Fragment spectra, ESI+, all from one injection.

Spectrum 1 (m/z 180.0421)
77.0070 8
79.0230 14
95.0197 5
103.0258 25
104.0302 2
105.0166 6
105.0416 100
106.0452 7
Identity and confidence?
Candidate ion formulas, none certain: C5H11NO4P+ (score 0.27, explains 50%). RT 0.9 min.

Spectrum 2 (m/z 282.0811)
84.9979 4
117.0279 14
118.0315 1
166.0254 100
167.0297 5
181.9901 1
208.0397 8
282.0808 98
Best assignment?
Candidate ion formulas, none certain: C13H16NO4S+ (score 0.09, explains 62%). RT 2.1 min.

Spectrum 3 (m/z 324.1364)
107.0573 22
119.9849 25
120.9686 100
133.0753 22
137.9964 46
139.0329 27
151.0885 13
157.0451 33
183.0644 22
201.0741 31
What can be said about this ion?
Small ions: 133.0753 C8H9N2+. RT 1.6 min.

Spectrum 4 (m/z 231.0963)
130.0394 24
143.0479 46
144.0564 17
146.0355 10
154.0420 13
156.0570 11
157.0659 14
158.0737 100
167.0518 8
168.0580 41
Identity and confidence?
Unknown. RT 2.0 min.

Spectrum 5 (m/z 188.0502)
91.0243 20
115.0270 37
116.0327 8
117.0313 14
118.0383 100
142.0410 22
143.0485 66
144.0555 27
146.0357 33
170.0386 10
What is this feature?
Precursor loses H2O to 170.0386. RT 0.9 min.

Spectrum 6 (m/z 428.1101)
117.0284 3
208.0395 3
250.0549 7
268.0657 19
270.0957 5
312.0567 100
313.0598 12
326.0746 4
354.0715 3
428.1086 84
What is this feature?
Not annotated. RT 1.4 min.

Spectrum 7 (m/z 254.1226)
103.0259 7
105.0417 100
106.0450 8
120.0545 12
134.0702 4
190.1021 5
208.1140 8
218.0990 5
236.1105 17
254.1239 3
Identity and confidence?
Precursor loses H2O to 236.1105. Candidate ion formulas, none certain: C9H20NO7+ (score 0.19, explains 29%). RT 0.9 min.

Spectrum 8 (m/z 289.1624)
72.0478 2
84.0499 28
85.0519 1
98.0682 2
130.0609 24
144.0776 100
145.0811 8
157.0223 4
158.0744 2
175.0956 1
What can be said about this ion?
Not annotated. RT 1.8 min.

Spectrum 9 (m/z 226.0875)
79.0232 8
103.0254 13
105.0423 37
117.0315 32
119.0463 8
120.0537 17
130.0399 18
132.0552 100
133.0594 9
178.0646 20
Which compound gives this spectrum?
No confident match or formula. RT 0.6 min.

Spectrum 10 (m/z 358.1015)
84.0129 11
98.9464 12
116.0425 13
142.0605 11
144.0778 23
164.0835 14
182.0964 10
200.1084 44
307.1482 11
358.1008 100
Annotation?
Small ions: 142.0605 C5H8N3O2+. RT 1.5 min.

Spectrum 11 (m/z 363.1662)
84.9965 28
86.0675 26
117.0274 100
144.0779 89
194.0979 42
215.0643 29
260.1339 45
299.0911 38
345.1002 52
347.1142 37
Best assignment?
Not annotated. RT 1.6 min.

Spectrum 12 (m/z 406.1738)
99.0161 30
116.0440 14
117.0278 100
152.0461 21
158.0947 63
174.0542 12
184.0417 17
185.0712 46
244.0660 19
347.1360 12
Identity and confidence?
Unassigned. RT 2.3 min.

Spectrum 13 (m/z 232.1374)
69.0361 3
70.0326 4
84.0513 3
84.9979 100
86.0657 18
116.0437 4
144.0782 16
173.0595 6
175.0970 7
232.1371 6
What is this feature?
Candidate ion formulas, none certain: C11H22NO2S+ (score 0.10, explains 29%). RT 0.8 min.

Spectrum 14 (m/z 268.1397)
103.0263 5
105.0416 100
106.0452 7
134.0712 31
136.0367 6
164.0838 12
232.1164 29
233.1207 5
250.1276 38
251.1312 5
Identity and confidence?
[M+H]+ of C10H21NO7; best candidate, uncertain: voglibose, OCC(CO)NC1CC(O)(CO)C(O)C(O)C1O. RT 1.1 min.
Fragment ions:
250.1276 C10H20NO6+
Ranked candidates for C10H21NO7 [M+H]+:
voglibose, OCC(CO)NC1CC(O)(CO)C(O)C(O)C1O 0.64
other 0.36

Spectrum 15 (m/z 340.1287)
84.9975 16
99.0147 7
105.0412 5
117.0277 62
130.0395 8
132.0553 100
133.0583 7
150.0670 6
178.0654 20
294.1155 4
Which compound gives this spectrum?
Small ions: 132.0553 C7H6N3+, 130.0395 C7H4N3+. RT 2.4 min.

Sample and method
Source given for the study: Several mushrooms species
Instrument: impact HD
This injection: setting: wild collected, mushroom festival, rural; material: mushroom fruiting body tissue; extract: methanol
Title: Mount Pisgah Mushrooms 2019 Samples
Repository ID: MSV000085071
